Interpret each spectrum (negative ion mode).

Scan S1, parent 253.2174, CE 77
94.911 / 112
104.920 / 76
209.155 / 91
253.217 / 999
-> Likely formula C16H30O2 ([M-H]-, ion C16H29O2-). RT = 4.9 min

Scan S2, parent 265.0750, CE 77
59.014 / 999 <C2H3O2->
71.879 / 97
79.958 / 99
-> Ion formula probably C10H17O6S-. RT = 4.9 min

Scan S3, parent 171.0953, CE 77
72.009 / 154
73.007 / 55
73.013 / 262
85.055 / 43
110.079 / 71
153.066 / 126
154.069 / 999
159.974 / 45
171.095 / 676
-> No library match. Formula: undetermined. Losses from the precursor: NH3 to 154.069. RT = 4.9 min

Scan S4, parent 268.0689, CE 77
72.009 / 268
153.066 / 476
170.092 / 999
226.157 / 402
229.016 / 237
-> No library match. Formula: undetermined. Losses from the precursor: H3PO4 to 170.092. RT = 4.9 min

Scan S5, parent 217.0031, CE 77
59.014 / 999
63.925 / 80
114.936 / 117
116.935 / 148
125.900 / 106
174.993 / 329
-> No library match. Formula candidates: C4H11O6P2- 0.21. Losses from the precursor: C2H2O to 174.993. RT = 4.9 min

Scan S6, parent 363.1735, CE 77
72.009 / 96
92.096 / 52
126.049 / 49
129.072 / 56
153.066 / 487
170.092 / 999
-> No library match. Formula: undetermined. RT = 4.9 min

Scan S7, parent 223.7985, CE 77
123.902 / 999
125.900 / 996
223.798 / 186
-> Reads as inorganic or metal-containing ion. This scan alone may not settle the call. RT = 4.9 min

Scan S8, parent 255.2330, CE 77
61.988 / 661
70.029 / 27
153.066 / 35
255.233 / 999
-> The ion is C16H31O2-. RT = 5.0 min

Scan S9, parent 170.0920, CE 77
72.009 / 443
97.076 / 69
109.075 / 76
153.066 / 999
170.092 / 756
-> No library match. Formula: undetermined. Losses from the precursor: NH3 to 153.066. RT = 4.8 min

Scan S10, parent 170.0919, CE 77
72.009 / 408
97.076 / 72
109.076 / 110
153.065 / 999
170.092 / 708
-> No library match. Formula: undetermined. Losses from the precursor: NH3 to 153.065. RT = 4.9 min

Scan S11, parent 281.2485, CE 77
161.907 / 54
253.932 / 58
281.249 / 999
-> The ion is C18H33O2-. This scan alone may not settle the call. RT = 5.0 min

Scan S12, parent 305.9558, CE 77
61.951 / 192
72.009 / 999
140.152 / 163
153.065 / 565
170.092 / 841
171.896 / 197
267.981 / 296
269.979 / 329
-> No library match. Formula: undetermined. Losses from the precursor: HCl to 269.979. RT = 4.9 min

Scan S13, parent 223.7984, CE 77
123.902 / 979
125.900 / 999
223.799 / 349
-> Reads as inorganic or metal-containing ion. This scan alone may not settle the call. RT = 5.0 min

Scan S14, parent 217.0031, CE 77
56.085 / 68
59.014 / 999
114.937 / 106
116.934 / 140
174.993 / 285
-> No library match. Formula candidates: C4H11O6P2- 0.10. Losses from the precursor: C2H2O to 174.993. RT = 5.0 min

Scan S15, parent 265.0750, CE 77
59.014 / 999 <C2H3O2->
96.960 / 138 <HO4S->
196.136 / 75
-> Ion formula probably C10H17O6S-. RT = 4.9 min

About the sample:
MS platform: Thermo Orbitrap Exploris 240
Preparation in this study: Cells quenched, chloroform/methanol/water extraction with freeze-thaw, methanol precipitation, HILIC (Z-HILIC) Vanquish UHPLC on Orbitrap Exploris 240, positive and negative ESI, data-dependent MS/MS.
Run type: pooled QC
Sample: material: Bacterial cells
Dataset: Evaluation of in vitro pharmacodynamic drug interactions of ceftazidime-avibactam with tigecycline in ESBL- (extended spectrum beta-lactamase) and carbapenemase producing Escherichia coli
